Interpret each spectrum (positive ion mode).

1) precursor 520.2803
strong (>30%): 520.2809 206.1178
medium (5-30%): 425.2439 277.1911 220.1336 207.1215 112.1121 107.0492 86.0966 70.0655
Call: By mass alone: 112.1121 C7H14N+, 86.0966 C5H12N+, 70.0655 C4H8N+. Formula: undetermined. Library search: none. tR 150 s.

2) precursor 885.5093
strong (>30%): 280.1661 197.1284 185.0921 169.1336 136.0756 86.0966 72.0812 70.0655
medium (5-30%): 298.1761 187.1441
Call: By mass alone: 86.0966 C5H12N+, 72.0812 C4H10N+, 70.0655 C4H8N+. Formula: undetermined. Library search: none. tR 150 s.

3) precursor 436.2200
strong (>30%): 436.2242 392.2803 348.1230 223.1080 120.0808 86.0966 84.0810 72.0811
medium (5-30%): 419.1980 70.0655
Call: Best ion formula, uncertain: C20H35KN3O5+. Another ion of the same compound would help confirm this. Estimated probability 0.83. tR 151 s.
Annotated peaks: 70.0655 C4H8N+; 72.0811 C4H10N+; 84.0810 C5H10N+; 86.0966 C5H12N+; 120.0808 C8H10N+; 348.1230 C16H23KNO5+ (loss of C4H12N2); 419.1980 C20H32KN2O5+ (loss of NH3); 436.2242 C20H35KN3O5+ precursor

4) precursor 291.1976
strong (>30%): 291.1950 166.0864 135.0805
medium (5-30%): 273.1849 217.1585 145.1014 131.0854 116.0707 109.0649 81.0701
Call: The ion is C18H27O3+. Estimated probability 1.00. tR 151 s.
Annotated peaks: 81.0701 C6H9+; 109.0649 C7H9O+ (loss of C11H18O2); 131.0854 C10H11+ (loss of C8H16O3); 135.0805 C9H11O+ (loss of C9H16O2); 145.1014 C11H13+ (loss of C7H14O3); 217.1585 C15H21O+ (loss of C3H6O2); 273.1849 C18H25O2+ (loss of H2O); 291.1950 C18H27O3+ precursor

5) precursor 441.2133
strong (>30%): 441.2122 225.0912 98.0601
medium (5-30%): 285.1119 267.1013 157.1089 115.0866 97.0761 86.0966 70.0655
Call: Ion C23H29N4O5+, likely [M+H]+ of C23H28N4O5; structure open. Estimated probability 0.77. tR 152 s.
Annotated peaks: 70.0655 C4H8N+; 86.0966 C5H12N+; 97.0761 C5H9N2+; 98.0601 C5H8NO+; 115.0866 C5H11N2O+; 157.1089 C6H13N4O+; 225.0912 C15H13O2+; 267.1013 C17H15O3+ (loss of C6H14N4O2); 285.1119 C17H17O4+ (loss of C6H12N4O); 441.2122 C23H29N4O5+ precursor
Structure candidates for C23H28N4O5 [M+H]+, most likely first: N=C(N)NCCCCNC(=O)C1c2cc(CCC(=O)O)ccc2OC1c1ccc(O)cc1 (in silico): 0.13; N=C(N)NCCCCNC(=O)C1C(c2ccc(O)cc2)C(C(=O)O)C1c1ccc(O)cc1 (in silico): 0.03; none of these: 0.84

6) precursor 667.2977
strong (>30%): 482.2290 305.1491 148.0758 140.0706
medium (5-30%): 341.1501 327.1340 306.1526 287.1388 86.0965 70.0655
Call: Ion C34H43N4O10+, likely [M+H]+ of C34H42N4O10; structure open. Estimated probability 0.76. tR 152 s.
Annotated peaks: 70.0655 C4H8N+; 86.0965 C5H12N+; 140.0706 C7H10NO2+; 148.0758 C9H10NO+; 287.1388 C16H19N2O3+; 305.1491 C16H21N2O4+; 327.1340 C18H19N2O4+; 341.1501 C19H21N2O4+
Structure candidates for C34H42N4O10 [M+H]+, most likely first: COC(=O)C1C(=O)c2c([nH]c(CC3NC(=O)C(C)=C3CCO)c2C)C1c1[nH]c(CC2NC(=O)C(C(O)CO)=C2C)c(C)c1CCC(=O)O (in silico): 0.07; Cc1c(C=O)[nH]c(Cc2[nH]c3c(c2C)C(=O)C(C(=O)O)C3c2[nH]c(CC3NC(=O)C(C(O)CO)C3C)c(C)c2CCC(=O)O)c1CCO (in silico): 0.03; none of these: 0.90

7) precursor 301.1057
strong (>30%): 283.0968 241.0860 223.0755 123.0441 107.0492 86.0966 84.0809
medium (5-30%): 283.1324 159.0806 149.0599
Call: Precursor loses H2O to 283.0968, C2H4O2 to 241.0860. By mass alone: 86.0966 C5H12N+, 84.0809 C5H10N+. Candidate ion formulas, none certain: C12H18ClN4O3+ 0.10. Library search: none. tR 153 s.

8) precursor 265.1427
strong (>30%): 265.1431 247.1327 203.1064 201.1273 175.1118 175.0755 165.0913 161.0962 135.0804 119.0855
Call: Precursor loses H2O to 247.1327, CH2O2 + H2O to 201.1273, C6H10O4 to 119.0855. By mass alone: 119.0855 C9H11+. Formula: undetermined. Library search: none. tR 154 s.

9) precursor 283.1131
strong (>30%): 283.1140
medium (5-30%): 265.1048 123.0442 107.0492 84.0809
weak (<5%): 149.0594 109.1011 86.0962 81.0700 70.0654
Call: By mass alone: 109.1011 C8H13+, 86.0962 C5H12N+, 84.0809 C5H10N+, 81.0700 C6H9+, 70.0654 C4H8N+. Formula: undetermined. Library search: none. tR 154 s.

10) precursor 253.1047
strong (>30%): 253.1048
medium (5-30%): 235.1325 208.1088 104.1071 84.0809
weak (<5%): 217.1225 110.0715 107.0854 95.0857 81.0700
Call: By mass alone: 107.0854 C8H11+, 104.1071 C5H14NO+, 95.0857 C7H11+, 84.0809 C5H10N+, 81.0700 C6H9+. Formula: undetermined. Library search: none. tR 155 s.

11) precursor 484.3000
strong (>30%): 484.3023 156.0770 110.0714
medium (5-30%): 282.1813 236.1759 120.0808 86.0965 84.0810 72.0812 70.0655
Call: By mass alone: 120.0808 C8H10N+, 86.0965 C5H12N+, 84.0810 C5H10N+, 72.0812 C4H10N+, 70.0655 C4H8N+. Candidate ion formulas, none certain: C24H42N3O7+ 0.43. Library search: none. tR 156 s.

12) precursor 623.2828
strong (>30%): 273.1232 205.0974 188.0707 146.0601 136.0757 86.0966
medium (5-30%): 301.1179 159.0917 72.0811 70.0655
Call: Best ion formula, uncertain: C31H39N6O8+. Estimated probability 0.76. tR 157 s.
Annotated peaks: 70.0655 C4H8N+; 72.0811 C4H10N+; 86.0966 C5H12N+; 136.0757 C8H10NO+; 146.0601 C9H8NO+; 159.0917 C10H11N2+; 188.0707 C11H10NO2+; 205.0974 C11H13N2O2+; 273.1232 C15H17N2O3+

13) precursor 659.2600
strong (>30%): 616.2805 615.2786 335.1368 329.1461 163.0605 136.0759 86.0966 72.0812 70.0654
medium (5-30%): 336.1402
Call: By mass alone: 86.0966 C5H12N+, 72.0812 C4H10N+, 70.0654 C4H8N+. Formula: undetermined. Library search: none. tR 157 s.

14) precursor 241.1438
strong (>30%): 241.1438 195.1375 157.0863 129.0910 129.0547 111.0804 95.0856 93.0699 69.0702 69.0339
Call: Precursor loses CH2O2 to 195.1375, C6H10O4 to 95.0856. By mass alone: 95.0856 C7H11+, 93.0699 C7H9+, 69.0702 C5H9+. Formula: undetermined. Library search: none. tR 158 s.

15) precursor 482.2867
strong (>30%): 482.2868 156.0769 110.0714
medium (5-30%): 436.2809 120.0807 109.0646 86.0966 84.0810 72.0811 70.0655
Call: Best ion formula, uncertain: C24H40N3O7+. The call may need more than this one scan. Estimated probability 0.52. tR 158 s.
Annotated peaks: 70.0655 C4H8N+; 72.0811 C4H10N+; 84.0810 C5H10N+; 86.0966 C5H12N+; 109.0646 C7H9O+; 110.0714 C5H8N3+; 120.0807 C8H10N+; 156.0769 C6H10N3O2+; 436.2809 C23H38N3O5+ (loss of CH2O2); 482.2868 C24H40N3O7+ precursor

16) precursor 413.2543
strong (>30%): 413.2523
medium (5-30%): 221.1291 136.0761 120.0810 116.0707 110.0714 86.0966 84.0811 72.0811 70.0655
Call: By mass alone: 120.0810 C8H10N+, 116.0707 C5H10NO2+, 86.0966 C5H12N+, 84.0811 C5H10N+, 72.0811 C4H10N+, 70.0655 C4H8N+. Candidate ion formulas, none certain: C23H33N4O3+ 0.46. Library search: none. tR 158 s.

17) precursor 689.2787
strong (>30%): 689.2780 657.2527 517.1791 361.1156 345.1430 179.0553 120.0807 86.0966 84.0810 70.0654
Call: Best ion formula, uncertain: C34H42N4NaO10+. Estimated probability 0.52. tR 159 s.
Annotated peaks: 70.0654 C4H8N+; 84.0810 C5H10N+; 86.0966 C5H12N+; 120.0807 C8H10N+; 657.2527 C33H38N4NaO9+ (loss of CH4O); 689.2780 C34H42N4NaO10+ precursor

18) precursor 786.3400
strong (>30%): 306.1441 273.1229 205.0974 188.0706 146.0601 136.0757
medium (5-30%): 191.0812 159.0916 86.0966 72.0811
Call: By mass alone: 86.0966 C5H12N+, 72.0811 C4H10N+. Formula: undetermined. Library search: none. tR 159 s.

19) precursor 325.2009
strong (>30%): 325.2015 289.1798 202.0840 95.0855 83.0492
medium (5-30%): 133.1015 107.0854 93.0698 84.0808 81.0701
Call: Precursor loses 2 H2O to 289.1798. By mass alone: 133.1015 C10H13+, 107.0854 C8H11+, 95.0855 C7H11+, 93.0698 C7H9+, 84.0808 C5H10N+, 81.0701 C6H9+. Candidate ion formulas, none certain: C19H25N4O+ 0.08. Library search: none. tR 159 s.

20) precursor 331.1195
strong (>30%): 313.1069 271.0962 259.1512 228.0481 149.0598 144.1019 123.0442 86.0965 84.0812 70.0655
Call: By mass alone: 86.0965 C5H12N+, 84.0812 C5H10N+, 70.0655 C4H8N+. Candidate ion formulas, none certain: C19H15N4O2+ 0.18. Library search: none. tR 159 s.

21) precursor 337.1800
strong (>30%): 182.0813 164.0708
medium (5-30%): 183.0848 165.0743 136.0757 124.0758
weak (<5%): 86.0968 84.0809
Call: Candidate ion formulas, none certain: C14H29N2O5S+ 0.16. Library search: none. tR 159 s.

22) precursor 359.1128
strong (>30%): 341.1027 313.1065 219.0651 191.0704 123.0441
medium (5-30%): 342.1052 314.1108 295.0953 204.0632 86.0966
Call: Precursor loses H2O to 341.1027, CH2O2 to 313.1065, CH2O2 + H2O to 295.0953. By mass alone: 86.0966 C5H12N+. Candidate ion formulas, none certain: C20H15N4O3+ 0.42. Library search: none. tR 160 s.

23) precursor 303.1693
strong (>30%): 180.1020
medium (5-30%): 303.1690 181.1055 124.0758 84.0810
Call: Best ion formula, uncertain: C17H23N2O3+. Estimated probability 0.53. tR 160 s.
Annotated peaks: 84.0810 C5H10N+; 124.0758 C7H10NO+ (loss of C10H13NO2); 180.1020 C10H14NO2+ (loss of C7H9NO); 303.1690 C17H23N2O3+ precursor

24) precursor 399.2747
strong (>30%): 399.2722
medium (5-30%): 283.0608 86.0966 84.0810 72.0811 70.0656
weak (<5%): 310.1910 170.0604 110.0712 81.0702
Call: By mass alone: 86.0966 C5H12N+, 84.0810 C5H10N+, 81.0702 C6H9+, 72.0811 C4H10N+, 70.0656 C4H8N+. Formula: undetermined. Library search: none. tR 161 s.

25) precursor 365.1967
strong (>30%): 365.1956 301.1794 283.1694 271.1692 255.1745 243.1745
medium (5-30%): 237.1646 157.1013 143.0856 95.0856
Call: Precursor loses CH2O2 + H2O to 301.1794. By mass alone: 157.1013 C12H13+, 143.0856 C11H11+, 95.0856 C7H11+. Formula: undetermined. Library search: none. tR 161 s.

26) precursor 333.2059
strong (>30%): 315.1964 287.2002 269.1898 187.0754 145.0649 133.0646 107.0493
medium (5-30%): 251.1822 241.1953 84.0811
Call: Precursor loses H2O to 315.1964, CH2O2 to 287.2002, CH2O2 + H2O to 269.1898. By mass alone: 84.0811 C5H10N+. Formula: undetermined. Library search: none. tR 161 s.

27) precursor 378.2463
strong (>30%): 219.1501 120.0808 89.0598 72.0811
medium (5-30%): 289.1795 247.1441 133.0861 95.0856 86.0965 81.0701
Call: Best ion formula, uncertain: C18H36NO7+. A better scan would help confirm this. Estimated probability 0.64. tR 162 s.
Annotated peaks: 81.0701 C6H9+; 89.0598 C4H9O2+; 95.0856 C7H11+; 133.0861 C6H13O3+; 289.1795 C18H25O3+ (loss of H11NO4)

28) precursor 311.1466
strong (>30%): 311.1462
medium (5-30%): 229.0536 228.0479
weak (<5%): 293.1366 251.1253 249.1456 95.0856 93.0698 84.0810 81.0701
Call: Precursor loses H2O to 293.1366. By mass alone: 95.0856 C7H11+, 93.0698 C7H9+, 84.0810 C5H10N+, 81.0701 C6H9+. Formula: undetermined. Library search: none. tR 162 s.

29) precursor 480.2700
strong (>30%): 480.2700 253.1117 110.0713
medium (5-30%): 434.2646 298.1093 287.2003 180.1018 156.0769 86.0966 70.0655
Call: Precursor loses CH2O2 to 434.2646. Candidate ion formulas, none certain: C24H38N3O7+ 0.59. If right, neutral C24H37N3O7, [M+H]+. If C24H38N3O7+: main product ions: 434.2646 C23H36N3O5+, 287.2003 C19H27O2+, 180.1018 C10H14NO2+, 156.0769 C6H10N3O2+, 110.0713 C5H8N3+, 86.0966 C5H12N+, 70.0655 C4H8N+. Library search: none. tR 163 s.

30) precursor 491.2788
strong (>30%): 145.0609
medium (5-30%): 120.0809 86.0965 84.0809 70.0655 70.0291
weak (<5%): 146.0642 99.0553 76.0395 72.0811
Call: By mass alone: 120.0809 C8H10N+, 86.0965 C5H12N+, 84.0809 C5H10N+, 70.0655 C4H8N+, 70.0291 C3H4NO+. Formula: undetermined. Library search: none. tR 163 s.

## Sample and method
Organism or sample type: Mus musculus
Mass spectrometer: Q Exactive
Preparation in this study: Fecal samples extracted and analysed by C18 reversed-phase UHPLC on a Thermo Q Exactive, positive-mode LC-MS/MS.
Run details: material: feces; treatment: control (no sleep disruption); method: C18 RP UHPLC, Q Exactive, positive mode; latitude and longitude as deposited: 42.06 N, 87.67 W; medium: regular chow diet; strain: C57BL/6N; time: day 4 of sleep disruption
Data set: ONR MouseStudy
MassIVE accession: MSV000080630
